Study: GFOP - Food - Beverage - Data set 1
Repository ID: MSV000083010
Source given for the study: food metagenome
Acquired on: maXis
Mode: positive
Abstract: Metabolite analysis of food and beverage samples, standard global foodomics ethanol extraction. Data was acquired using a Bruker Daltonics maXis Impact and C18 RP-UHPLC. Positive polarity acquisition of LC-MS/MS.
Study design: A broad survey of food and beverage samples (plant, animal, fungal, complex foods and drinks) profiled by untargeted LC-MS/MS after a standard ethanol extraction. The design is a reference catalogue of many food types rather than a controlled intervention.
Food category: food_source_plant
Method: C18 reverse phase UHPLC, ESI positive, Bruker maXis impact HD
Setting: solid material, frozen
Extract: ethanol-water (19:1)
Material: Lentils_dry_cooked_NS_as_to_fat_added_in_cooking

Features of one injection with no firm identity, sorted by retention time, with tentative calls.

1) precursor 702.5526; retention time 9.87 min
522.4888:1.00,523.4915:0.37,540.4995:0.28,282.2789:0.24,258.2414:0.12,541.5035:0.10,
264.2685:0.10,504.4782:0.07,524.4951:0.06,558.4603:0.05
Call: Tentatively the lipid HexCer 33:1;O3 (C39H75NO9, [M+H]+). Confidence 0.58.
Peak formulas, by exact mass: 540.4995 C33H66NO4+; 522.4888 C33H64NO3+; 504.4782 C33H62NO2+; 282.2789 C18H36NO+; 264.2685 C18H34N+

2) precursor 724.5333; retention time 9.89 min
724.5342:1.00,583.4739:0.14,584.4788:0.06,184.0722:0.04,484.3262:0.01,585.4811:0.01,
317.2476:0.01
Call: Tentatively the lipid HexCer 33:1;O3 (C39H75NO9, [M+Na]+). Another ion of the same compound would help confirm this. Confidence 0.53.
Peak formulas, by exact mass: 724.5342 precursor; 317.2476 C21H33O2+

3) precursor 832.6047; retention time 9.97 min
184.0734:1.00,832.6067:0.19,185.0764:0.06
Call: Probably PS 39:1, C45H86NO10P, as [M+H]+. Confidence 0.73.
Peak formulas, by exact mass: 832.6067 precursor; 184.0734 C5H15NO4P+
